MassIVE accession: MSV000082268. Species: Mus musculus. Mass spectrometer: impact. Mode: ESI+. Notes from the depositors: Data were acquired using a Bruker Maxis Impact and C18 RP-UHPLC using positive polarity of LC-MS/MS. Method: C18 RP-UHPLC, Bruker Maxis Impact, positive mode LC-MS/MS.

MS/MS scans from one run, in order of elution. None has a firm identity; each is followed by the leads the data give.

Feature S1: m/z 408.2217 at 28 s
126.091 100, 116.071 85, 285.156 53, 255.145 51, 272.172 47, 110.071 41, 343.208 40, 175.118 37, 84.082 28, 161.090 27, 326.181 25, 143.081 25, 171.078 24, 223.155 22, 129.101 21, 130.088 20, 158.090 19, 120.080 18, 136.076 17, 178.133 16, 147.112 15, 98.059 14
Small ions: 143.081 C6H11N2O2+, 136.076 C8H10NO+, 116.071 C5H10NO2+, 110.071 C5H8N3+.

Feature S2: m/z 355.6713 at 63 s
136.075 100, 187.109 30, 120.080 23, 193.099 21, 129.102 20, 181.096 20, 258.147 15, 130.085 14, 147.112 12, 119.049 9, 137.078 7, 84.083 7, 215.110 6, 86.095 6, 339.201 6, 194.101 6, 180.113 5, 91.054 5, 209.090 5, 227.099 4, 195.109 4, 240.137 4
Small ions: 147.112 C6H15N2O2+.

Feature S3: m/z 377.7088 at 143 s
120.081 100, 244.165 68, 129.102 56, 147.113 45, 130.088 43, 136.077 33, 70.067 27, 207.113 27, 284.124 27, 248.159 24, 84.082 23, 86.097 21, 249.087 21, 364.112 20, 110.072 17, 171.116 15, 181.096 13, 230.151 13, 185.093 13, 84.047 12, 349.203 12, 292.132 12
Small ions: 86.097 C5H12N+.

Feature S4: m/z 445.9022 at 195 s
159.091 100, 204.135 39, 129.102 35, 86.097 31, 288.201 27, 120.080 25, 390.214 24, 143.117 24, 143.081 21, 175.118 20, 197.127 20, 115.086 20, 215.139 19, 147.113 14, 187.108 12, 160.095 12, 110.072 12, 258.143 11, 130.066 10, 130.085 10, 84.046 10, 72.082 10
Small ions: 159.091 C10H11N2+, 147.113 C6H15N2O2+, 143.081 C6H11N2O2+, 130.066 C9H8N+, 115.086 C5H11N2O+, 86.097 C5H12N+, 72.082 C4H10N+.

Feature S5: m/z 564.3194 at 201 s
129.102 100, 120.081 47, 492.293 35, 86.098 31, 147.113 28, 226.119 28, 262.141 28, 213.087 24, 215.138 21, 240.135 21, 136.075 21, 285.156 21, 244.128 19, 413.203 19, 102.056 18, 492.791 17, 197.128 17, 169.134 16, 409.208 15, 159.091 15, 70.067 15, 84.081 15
Small ions: 169.134 C9H17N2O+, 159.091 C10H11N2+, 102.056 C4H8NO2+, 84.081 C5H10N+.

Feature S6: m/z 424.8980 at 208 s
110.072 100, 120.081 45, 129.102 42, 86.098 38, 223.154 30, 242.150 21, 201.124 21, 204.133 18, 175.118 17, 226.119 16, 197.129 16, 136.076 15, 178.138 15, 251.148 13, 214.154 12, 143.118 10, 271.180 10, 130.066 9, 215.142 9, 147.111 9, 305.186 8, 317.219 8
Small ions: 136.076 C8H10NO+.

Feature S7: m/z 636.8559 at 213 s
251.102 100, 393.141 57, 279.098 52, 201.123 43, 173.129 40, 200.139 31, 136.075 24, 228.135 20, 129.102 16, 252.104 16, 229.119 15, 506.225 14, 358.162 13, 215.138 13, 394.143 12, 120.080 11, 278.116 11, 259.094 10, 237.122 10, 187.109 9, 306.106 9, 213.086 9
No annotation.

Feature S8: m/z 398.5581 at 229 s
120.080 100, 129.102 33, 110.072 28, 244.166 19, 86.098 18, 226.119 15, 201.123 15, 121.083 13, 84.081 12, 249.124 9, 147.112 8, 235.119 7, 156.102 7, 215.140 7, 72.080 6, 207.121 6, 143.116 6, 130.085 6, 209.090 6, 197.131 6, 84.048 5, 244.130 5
Small ions: 84.081 C5H10N+, 72.080 C4H10N+.

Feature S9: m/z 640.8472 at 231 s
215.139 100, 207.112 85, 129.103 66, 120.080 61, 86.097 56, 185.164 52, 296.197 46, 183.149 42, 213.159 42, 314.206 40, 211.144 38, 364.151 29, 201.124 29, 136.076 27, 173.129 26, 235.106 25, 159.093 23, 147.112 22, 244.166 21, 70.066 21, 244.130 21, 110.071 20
Small ions: 147.112 C6H15N2O2+, 86.097 C5H12N+, 70.066 C4H8N+.

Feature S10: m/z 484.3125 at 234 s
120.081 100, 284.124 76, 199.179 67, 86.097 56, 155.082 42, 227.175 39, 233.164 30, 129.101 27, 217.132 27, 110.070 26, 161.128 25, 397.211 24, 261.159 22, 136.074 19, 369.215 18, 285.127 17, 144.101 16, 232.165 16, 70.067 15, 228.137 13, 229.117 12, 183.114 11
Small ions: 155.082 C7H11N2O2+, 86.097 C5H12N+.

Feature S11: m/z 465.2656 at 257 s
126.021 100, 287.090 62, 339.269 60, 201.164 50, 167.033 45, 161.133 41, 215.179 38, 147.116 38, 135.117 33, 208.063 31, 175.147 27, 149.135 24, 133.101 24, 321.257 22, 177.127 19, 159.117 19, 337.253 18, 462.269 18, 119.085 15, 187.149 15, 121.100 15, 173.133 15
Small ions: 173.133 C13H17+, 159.117 C12H15+, 147.116 C11H15+, 135.117 C10H15+, 133.101 C10H13+, 119.085 C9H11+.

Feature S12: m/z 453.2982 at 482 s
341.306 100 "C21H41O3+", 113.001 58 "CH6O4P+", 169.026 45 "C4H10O5P+", 342.308 26, 451.306 12, 186.946 9, 187.036 8 "C4H12O6P+", 343.309 6
Tentatively CCCCCCCCCCCCCCCCCC(=O)OCC(O)COP(=O)(O)OC or a related isomer (C22H45O7P, [M+H]+). Class: Glycerophospholipids.
Possible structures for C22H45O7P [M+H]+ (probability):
  CCCCCCCCCCCCCCCCCC(=O)OCC(O)COP(=O)(O)OC: 0.66
  CCCCCCCCCCCCCCCCCC(=O)OC(CO)COP(=O)(O)OC (in silico): 0.03
  none of these: 0.31
